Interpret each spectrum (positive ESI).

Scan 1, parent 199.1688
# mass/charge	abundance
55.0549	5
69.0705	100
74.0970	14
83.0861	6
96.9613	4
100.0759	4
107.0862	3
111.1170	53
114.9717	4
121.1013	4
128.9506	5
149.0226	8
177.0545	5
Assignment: Ion C12H23O2+, likely [M+H]+ of C12H22O2; structure open. Estimated probability 0.90. RT = 271 s.
Peaks: 111.1170 C8H15+ | 83.0861 C6H11+ | 69.0705 C5H9+ | 55.0549 C4H7+

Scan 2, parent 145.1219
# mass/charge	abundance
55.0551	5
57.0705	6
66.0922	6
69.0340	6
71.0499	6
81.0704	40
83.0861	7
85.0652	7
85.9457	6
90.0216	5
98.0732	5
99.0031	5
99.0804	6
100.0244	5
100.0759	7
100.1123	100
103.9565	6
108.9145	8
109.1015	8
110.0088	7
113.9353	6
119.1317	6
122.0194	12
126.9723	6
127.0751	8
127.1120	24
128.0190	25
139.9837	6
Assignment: Ion C8H17O2+, likely [M+H]+ of C8H16O2; structure open. Some main peaks are unassigned, so the spectrum may be mixed. RT = 273 s

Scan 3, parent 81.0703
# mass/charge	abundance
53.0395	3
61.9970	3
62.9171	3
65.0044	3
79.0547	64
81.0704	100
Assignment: Best ion formula, uncertain: C6H9+. RT = 282 s

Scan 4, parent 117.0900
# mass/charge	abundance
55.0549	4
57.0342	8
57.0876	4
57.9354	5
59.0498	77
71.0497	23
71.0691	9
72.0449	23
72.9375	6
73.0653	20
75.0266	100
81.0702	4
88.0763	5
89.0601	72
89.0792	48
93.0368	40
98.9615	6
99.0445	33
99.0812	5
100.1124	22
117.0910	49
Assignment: Ion formula C6H13O2+; adduct and structure open. Some main peaks are unassigned, so the spectrum may be mixed. RT = 275 s

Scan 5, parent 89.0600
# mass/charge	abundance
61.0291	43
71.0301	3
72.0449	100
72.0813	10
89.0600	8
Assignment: Ion formula C4H9O2+; adduct and structure open. This scan alone may not settle the call. Some main peaks are unassigned, so the spectrum may be mixed. RT = 270 s

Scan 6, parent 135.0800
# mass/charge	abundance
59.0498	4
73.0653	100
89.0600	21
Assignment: Ion formula C9H11O+; adduct and structure open. RT = 269 s

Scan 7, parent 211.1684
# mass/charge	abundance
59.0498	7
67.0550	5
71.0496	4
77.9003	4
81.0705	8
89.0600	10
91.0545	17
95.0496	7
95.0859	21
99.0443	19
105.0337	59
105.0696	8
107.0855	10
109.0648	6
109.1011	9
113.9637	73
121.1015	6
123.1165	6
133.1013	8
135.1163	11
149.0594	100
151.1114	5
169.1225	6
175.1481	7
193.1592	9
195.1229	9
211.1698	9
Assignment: Ion C13H23O2+, likely [M+H]+ of C13H22O2; structure open. Some main peaks are unassigned, so the spectrum may be mixed. RT = 281 s

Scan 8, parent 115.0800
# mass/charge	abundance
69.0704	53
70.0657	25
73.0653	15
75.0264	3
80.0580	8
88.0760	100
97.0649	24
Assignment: Unassigned. RT = 277 s

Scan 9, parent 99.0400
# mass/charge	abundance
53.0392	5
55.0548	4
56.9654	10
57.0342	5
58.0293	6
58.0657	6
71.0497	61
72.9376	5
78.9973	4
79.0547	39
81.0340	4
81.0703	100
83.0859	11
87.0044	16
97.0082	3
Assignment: No annotation. RT = 280 s

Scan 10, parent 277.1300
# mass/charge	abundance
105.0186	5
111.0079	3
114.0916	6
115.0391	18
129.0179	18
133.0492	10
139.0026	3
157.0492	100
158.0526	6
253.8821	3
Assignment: Fragments with one fitting formula: 115.0391 C5H7O3+, 114.0916 C6H12NO+. RT = 269 s

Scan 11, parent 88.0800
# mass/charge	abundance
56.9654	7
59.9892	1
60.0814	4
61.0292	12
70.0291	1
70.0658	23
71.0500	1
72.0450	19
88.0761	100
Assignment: No confident match or formula. RT = 280 s

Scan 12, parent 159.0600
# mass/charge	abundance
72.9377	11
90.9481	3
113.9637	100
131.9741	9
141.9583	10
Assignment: Reads as inorganic or metal-containing ion. Estimated probability 0.80. RT = 280 s

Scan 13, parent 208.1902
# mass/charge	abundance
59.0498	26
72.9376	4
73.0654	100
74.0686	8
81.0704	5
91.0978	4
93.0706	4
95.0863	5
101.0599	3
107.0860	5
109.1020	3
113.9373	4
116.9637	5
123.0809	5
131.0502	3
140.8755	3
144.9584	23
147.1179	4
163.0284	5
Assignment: Ion C10H26NO3+, likely [M+NH4]+ of C10H22O3; structure open. This scan alone may not settle the call. Estimated probability 0.77. RT = 276 s.
Peaks: 107.0860 C8H11+ | 95.0863 C7H11+ | 93.0706 C7H9+ | 81.0704 C6H9+ | 73.0654 C4H9O+ | 59.0498 C3H7O+

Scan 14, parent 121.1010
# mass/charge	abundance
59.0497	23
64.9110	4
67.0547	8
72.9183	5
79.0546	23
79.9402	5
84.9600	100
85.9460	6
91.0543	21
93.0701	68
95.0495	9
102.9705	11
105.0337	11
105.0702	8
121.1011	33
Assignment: Ion formula C9H13+; adduct and structure open. Possibly formed in the source. RT = 277 s

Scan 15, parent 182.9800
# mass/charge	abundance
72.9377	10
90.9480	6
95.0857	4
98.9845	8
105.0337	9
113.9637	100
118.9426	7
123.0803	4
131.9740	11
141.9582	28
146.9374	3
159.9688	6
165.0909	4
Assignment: Reads as inorganic or metal-containing ion. Estimated probability 0.80. RT = 271 s

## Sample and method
The study covers: Bacteria, Fungi
Instrument: Q Exactive Plus
Setting: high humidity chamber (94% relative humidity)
Material: building material coupon swab
Study: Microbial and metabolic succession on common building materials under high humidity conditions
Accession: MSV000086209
